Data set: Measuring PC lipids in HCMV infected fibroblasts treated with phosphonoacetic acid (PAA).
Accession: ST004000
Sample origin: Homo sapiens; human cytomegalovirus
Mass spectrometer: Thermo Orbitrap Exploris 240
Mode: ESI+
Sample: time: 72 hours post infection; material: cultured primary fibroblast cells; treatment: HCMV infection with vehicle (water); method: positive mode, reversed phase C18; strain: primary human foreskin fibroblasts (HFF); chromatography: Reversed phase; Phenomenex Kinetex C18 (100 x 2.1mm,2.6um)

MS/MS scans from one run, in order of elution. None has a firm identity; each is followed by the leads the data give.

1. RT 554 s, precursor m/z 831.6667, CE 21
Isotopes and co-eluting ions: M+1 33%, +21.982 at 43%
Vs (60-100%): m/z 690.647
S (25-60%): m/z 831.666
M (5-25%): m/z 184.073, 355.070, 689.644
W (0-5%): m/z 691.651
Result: Ion formula C47H93NO8P+; adduct and structure open. What was isolated is the M+1 isotope of that ion.

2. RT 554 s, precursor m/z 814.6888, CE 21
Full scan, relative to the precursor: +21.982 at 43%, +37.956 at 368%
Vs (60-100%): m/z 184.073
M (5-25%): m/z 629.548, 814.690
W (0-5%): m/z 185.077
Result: [M+H]+ of SM 42:2;O2, C47H93N2O6P. What was isolated is the M+1 isotope of that ion.

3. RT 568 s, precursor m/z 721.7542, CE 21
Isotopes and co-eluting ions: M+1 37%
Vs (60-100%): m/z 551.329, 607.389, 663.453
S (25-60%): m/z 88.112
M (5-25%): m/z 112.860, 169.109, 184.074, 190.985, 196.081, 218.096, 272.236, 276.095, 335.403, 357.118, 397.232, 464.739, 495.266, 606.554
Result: No formula scored well. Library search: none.
